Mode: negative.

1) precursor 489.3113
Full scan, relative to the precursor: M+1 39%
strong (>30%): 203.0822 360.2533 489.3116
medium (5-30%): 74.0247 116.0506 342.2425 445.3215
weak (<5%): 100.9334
Likely the lipid FA 20:4 amide of tryptophan (C31H42N2O3, [M-H]-). (p = 0.77). Observed at 383 s. CE 30.
Peaks: 74.0247: C2H4NO2- | 116.0506: C8H6N- | 203.0822: C11H11N2O2- | 342.2425: C22H32NO2- | 360.2533: C22H34NO3- | 445.3215: C30H41N2O- loss of CO2 | 489.3116: C31H41N2O3- precursor

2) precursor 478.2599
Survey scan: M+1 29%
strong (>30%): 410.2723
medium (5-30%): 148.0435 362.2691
Tentatively the lipid FA 18:2 amide of methionine (C23H41NO3S, [M-H+HCOONa]-). This ion alone may not settle the call. (p = 0.53). Observed at 388 s. CE 30.
Peaks: 148.0435: C5H10NO2S- | 362.2691: C22H36NO3- | 410.2723: C23H40NO3S- loss of CHNaO2

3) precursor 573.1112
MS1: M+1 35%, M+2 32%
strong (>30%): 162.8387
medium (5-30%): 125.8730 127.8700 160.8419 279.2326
Likely inorganic or metal-containing ion. (p = 0.65). Observed at 388 s. CE 30.

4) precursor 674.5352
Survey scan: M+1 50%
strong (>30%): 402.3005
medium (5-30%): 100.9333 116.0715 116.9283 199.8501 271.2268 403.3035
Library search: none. Tentative formulas, best first: C41H72NO6- (score 0.74, explains 43%). If C41H72NO6-: assigned ions: 402.3005 C25H40NO3-, 271.2268 C16H31O3-, 116.0715 C5H10NO2-. Observed at 390 s. CE 30.

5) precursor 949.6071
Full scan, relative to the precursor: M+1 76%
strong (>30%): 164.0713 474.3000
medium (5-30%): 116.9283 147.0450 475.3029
Tentative composition C62H81N2O6-. This ion alone may not settle the call. (p = 0.82). Observed at 391 s. CE 30.
Peaks: 147.0450: C9H7O2- | 164.0713: C9H10NO2- | 474.3000: C31H40NO3-

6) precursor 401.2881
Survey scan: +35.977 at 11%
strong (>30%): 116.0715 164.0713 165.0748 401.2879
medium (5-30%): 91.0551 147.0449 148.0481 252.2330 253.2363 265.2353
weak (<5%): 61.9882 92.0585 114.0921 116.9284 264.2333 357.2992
Tentatively the lipid FA 16:1 amide of phenylalanine (C25H39NO3, [M-H]-). What was isolated is the M+1 isotope of that ion. (p = 0.52). Observed at 392 s. CE 30.

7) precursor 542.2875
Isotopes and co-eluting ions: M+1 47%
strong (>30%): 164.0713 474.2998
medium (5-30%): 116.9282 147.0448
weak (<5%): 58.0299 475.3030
Tentative composition C32H41NNaO5-. This ion alone may not settle the call. (p = 0.54). Observed at 392 s. CE 30.
Peaks: 58.0299: C2H4NO- | 147.0448: C9H7O2- | 164.0713: C9H10NO2- | 474.2998: C31H40NO3- loss of CHNaO2

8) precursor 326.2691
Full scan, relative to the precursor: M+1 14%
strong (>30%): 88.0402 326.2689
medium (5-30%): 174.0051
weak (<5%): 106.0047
[M-H]- of C19H37NO3; a weak lead is Ala-C16:0, CCCCCCCCCCCCCCCC(=O)NC(C)C(=O)O or something close to it. Class: Carboxylic acids and derivatives. (p = 0.65). Observed at 392 s. CE 30.
Structure candidates for C19H37NO3 [M-H]-, most likely first: Ala-C16:0, CCCCCCCCCCCCCCCC(=O)NC(C)C(=O)O 47% | 2-[hexadecanoyl(methyl)amino]acetic acid, CCCCCCCCCCCCCCCC(=O)N(C)CC(=O)O 5% | other 48%
Peaks: 88.0402: C3H6NO2- | 326.2689: C19H36NO3- precursor

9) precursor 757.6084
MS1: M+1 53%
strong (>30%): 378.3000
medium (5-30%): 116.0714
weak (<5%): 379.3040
Tentative composition C46H81N2O6-. This ion alone may not settle the call. (p = 0.80). Observed at 394 s. CE 30.
Peaks: 116.0714: C5H10NO2- | 378.3000: C23H40NO3-

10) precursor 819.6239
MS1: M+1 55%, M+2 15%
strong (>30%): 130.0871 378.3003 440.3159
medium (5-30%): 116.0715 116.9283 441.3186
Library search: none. No formula scored well. Observed at 394 s. CE 30.

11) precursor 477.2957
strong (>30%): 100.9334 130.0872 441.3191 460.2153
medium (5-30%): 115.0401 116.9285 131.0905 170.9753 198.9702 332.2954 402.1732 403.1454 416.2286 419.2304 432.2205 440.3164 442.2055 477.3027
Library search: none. No formula scored well. Neutral losses: HCl to 441.3191. Observed at 394 s. CE 30.

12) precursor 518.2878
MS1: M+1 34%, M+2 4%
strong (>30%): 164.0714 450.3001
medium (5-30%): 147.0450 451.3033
Tentative composition C30H41NNaO5-. This ion alone may not settle the call. (p = 0.63). Observed at 396 s. CE 30.
Peaks: 147.0450: C9H7O2- | 164.0714: C9H10NO2- | 450.3001: C29H40NO3- loss of CHNaO2

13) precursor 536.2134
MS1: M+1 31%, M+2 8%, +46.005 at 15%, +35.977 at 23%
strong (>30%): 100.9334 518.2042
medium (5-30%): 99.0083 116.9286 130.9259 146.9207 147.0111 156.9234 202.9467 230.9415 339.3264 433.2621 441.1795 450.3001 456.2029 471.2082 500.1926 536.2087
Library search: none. No formula scored well. Neutral losses: 2 H2O to 500.1926. Observed at 397 s. CE 30.

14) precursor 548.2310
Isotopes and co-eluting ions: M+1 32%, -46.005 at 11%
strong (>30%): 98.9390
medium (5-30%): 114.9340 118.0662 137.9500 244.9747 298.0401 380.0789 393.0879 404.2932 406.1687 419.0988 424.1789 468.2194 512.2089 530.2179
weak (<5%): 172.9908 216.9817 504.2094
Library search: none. No formula scored well. Neutral losses: 2 H2O to 512.2089. Observed at 397 s. CE 30.

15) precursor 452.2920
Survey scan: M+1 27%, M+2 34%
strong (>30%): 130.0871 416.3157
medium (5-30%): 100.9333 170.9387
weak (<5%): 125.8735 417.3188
Tentatively the lipid FA 20:4 amide of leucine (C26H43NO3, [M+Cl]-). (p = 0.59). Observed at 399 s. CE 30.
Peaks: 130.0871: C6H12NO2- | 416.3157: C26H42NO3- loss of HCl

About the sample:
Organism or sample type: Mus musculus
Acquired on: Thermo Orbitrap Exploris 120
Dose: 0 mg/kg
Material: ileal contents
Strain: C57BL/6J
Extract: 80% methanol-water
Treatment: saline control (gavage)
Time: 8 weeks
Study: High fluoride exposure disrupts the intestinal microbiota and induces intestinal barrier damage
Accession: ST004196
